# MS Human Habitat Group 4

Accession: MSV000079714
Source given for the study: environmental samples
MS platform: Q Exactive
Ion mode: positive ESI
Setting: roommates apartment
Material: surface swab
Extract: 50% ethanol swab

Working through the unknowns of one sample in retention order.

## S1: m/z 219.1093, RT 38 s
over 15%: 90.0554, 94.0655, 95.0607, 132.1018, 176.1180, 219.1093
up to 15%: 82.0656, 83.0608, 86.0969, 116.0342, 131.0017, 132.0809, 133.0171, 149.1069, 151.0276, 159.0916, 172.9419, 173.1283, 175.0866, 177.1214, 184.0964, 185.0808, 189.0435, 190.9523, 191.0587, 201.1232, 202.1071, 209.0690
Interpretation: Fragments with one fitting formula: 95.0607 C5H7N2+, 94.0655 C6H8N+, 90.0554 C3H8NO2+, 86.0969 C5H12N+, 82.0656 C5H8N+.

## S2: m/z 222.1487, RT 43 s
over 15%: 91.0546 [C7H7+ loss of C6H13NO2], 120.0809 [C8H10N+ loss of C5H10O2], 222.1485 [C13H20NO2+ (precursor)]
up to 15%: 76.0405, 87.0454, 92.0590, 93.0712, 95.0504, 99.0453, 103.0392, 113.9650, 121.0664, 121.0844, 130.0863 [C6H12NO2+ loss of C7H8], 136.1136, 149.0253, 155.9767, 156.9846, 160.0415, 164.1091, 165.0571, 167.0717, 176.1094, 177.9562, 178.0860 [C10H12NO2+ loss of C3H8], 178.1249, 181.0717, 200.9753, 201.0081, 206.0825
Interpretation: Tentative composition C13H20NO2+. This scan alone may not settle the call. Estimated probability 0.84.

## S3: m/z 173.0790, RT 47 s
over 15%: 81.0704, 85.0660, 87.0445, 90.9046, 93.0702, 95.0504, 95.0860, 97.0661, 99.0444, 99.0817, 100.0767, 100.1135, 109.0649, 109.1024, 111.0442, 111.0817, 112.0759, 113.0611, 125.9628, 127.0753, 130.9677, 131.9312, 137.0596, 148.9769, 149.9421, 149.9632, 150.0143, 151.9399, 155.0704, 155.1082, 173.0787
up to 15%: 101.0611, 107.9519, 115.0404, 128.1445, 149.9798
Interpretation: Tentative composition C6H14NaO4+. The call may need more than this one scan.

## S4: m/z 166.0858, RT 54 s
over 15%: 84.9601, 120.0808 [C8H10N+ loss of CH2O2]
up to 15%: 79.0547 [C6H7+ loss of C3H5NO2], 81.0704 [C6H9+ loss of C3H3NO2], 83.0496 [C5H7O+ loss of C4H5NO], 85.0652 [C5H9O+ loss of C4H3NO], 93.0702 [C7H9+ loss of C2H3NO2], 95.0859, 97.0232, 97.0652 [C6H9O+ loss of C3H3NO], 101.0600 [C5H9O2+ loss of C4H3N], 102.9706, 103.0546, 106.0283, 107.0494 [C7H7O+ loss of C2H5NO], 107.0858 [C8H11+ loss of CHNO2], 109.0650 [C7H9O+ loss of C2H3NO], 111.0203, 111.0442 [C6H7O2+ loss of C3H5N], 116.9661, 118.0464, 120.0256, 121.0650 [C8H9O+ loss of CH3NO], 121.0841, 121.1010, 123.0804 [C8H11O+ loss of HNCO], 125.0597 [C7H9O2+ loss of C2H3N], 125.0960, 129.0547, 139.0749 [C8H11O2+ loss of HCN], 139.9820, 142.9667, 149.0596 [C9H9O2+ loss of NH3], 149.0957, 159.0326, 166.0858 [C9H12NO2+ (precursor)]
Interpretation: C9H12NO2+; most likely C9H11NO2 as [M+H]+. No structure assigned. Estimated probability 0.89.
Structure candidates, most likely first: Cinnamic acid, O=C(O)C=Cc1ccccc1 as [M+NH4]+: 0.09 | Phenylalanine, NC(Cc1ccccc1)C(=O)O as [M+H]+: 0.07 | something else: 0.84

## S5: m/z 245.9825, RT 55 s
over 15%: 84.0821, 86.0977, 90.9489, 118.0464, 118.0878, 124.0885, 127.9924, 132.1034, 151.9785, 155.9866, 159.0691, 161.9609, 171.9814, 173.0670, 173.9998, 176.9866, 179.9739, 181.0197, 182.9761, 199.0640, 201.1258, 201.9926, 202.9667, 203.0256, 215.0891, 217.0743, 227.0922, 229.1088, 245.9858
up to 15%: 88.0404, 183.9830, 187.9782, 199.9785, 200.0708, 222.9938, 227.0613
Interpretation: Mass differences fit CO2 to 201.9926, CH2O2 to 199.9785, C2H2O3 to 171.9814.

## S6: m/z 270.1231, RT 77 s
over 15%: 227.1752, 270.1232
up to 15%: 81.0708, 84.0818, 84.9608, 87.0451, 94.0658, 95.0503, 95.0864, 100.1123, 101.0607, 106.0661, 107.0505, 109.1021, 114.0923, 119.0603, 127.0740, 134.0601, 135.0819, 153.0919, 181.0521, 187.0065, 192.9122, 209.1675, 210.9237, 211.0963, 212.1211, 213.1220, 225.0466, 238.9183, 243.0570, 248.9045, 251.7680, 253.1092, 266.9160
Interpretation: Fragments with one fitting formula: 119.0603 C7H7N2+, 100.1123 C6H14N+, 94.0658 C6H8N+.

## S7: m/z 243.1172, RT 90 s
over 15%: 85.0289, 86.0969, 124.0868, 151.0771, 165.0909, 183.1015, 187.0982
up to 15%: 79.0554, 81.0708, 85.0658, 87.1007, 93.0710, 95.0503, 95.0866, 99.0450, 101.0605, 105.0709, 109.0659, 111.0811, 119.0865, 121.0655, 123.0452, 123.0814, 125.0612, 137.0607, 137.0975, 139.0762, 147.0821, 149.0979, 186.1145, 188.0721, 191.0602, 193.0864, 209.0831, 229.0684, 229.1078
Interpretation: Fragments with one fitting formula: 139.0762 C8H11O2+, 111.0811 C7H11O+, 86.0969 C5H12N+, 85.0289 C4H5O2+.

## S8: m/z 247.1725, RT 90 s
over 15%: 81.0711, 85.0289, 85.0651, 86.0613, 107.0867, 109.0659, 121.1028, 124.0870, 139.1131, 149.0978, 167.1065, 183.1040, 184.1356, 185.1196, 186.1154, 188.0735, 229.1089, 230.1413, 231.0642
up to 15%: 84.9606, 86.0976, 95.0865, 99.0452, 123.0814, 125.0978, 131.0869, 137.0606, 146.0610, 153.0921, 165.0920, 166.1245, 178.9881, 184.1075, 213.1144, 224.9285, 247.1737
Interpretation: Tentative composition C12H24NO4+. What was isolated is the M+1 isotope of that ion.

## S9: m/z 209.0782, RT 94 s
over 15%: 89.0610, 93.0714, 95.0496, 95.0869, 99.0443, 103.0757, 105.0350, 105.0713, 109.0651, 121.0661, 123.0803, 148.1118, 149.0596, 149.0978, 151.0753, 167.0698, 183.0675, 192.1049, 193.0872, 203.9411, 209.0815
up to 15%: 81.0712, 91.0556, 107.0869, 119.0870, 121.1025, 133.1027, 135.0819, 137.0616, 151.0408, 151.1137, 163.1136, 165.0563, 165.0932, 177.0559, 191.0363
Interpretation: Fragments with one fitting formula: 123.0803 C8H11O+, 109.0651 C7H9O+, 103.0757 C5H11O2+, 99.0443 C5H7O2+, 95.0496 C6H7O+.

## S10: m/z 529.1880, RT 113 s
over 15%: 317.0838 [C11H18NaO9+], 529.1881 [C22H34NaO13+ (precursor)]
up to 15%: 86.0975, 122.1441, 140.0699, 168.1174, 185.0828, 205.0492 [C11H9O4+], 234.0893 [C13H14O4+•], 235.0958 [C13H15O4+], 253.0604, 301.0939, 318.0906, 397.1508 [C19H25O9+ loss of C3H9NaO4], 409.2442, 425.2057
Interpretation: C22H34NaO13+; most likely C22H34O13 as [M+Na]+. No structure assigned. Class: Organooxygen compounds. This ion alone may not settle the call. Estimated probability 0.89.

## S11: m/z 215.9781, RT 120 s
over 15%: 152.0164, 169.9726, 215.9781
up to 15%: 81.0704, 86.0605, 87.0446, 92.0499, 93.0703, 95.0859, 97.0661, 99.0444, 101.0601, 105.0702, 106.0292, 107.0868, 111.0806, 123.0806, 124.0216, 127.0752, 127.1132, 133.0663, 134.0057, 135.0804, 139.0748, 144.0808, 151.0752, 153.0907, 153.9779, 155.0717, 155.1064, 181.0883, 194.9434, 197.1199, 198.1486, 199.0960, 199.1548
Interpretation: Likely 2-Benzothiazolesulfonic acid, O=S(=O)(O)c1nc2ccccc2s1 or a close isomer (C7H5NO3S2, [M+H]+).

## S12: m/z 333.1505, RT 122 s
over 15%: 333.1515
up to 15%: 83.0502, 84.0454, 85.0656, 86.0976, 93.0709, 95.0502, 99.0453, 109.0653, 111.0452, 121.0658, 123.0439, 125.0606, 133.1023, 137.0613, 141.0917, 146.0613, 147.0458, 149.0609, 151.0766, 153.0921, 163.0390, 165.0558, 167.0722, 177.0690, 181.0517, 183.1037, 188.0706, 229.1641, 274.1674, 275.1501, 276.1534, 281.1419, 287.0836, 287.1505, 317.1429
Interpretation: Fragments with one fitting formula: 141.0917 C8H13O2+, 123.0439 C7H7O2+, 109.0653 C7H9O+.

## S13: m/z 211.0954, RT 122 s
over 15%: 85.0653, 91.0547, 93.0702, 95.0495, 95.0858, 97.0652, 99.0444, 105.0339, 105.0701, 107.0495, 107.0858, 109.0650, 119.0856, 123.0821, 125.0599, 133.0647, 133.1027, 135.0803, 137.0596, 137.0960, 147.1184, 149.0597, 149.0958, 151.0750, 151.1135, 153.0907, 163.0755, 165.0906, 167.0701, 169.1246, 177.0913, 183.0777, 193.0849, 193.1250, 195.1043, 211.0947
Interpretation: Mass differences fit H2O to 193.0849, CH2O2 to 165.0906, C2H4O2 to 151.0750, C2H2O3 to 137.0960. Fragments with one fitting formula: 137.0960 C9H13O+, 135.0803 C9H11O+, 125.0599 C7H9O2+, 119.0856 C9H11+, 109.0650 C7H9O+, 107.0858 C8H11+, 107.0495 C7H7O+, 105.0701 C8H9+, 99.0444 C5H7O2+, 97.0652 C6H9O+, 95.0858 C7H11+, 95.0495 C6H7O+, 93.0702 C7H9+, 91.0547 C7H7+, 85.0653 C5H9O+.

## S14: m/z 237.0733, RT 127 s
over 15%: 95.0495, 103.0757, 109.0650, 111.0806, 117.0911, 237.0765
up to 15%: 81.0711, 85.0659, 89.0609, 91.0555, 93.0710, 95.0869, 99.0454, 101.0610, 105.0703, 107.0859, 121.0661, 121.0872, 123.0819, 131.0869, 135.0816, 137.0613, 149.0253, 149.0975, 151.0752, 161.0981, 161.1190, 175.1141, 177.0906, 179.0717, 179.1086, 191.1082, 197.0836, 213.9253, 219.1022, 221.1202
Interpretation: Fragments with one fitting formula: 117.0911 C6H13O2+, 111.0806 C7H11O+, 109.0650 C7H9O+, 107.0859 C8H11+, 105.0703 C8H9+, 103.0757 C5H11O2+, 95.0495 C6H7O+.

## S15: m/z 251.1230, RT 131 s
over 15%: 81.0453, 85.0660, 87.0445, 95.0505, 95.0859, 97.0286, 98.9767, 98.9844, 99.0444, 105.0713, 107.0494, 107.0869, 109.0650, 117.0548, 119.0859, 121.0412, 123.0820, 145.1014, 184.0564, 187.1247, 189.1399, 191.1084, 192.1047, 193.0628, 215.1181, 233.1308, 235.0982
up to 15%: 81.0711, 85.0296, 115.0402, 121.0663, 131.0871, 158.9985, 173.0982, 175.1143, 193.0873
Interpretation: Fragments with one fitting formula: 145.1014 C11H13+, 119.0859 C9H11+, 117.0548 C5H9O3+, 109.0650 C7H9O+, 107.0494 C7H7O+, 99.0444 C5H7O2+, 95.0859 C7H11+, 87.0445 C4H7O2+, 81.0453 C4H5N2+.
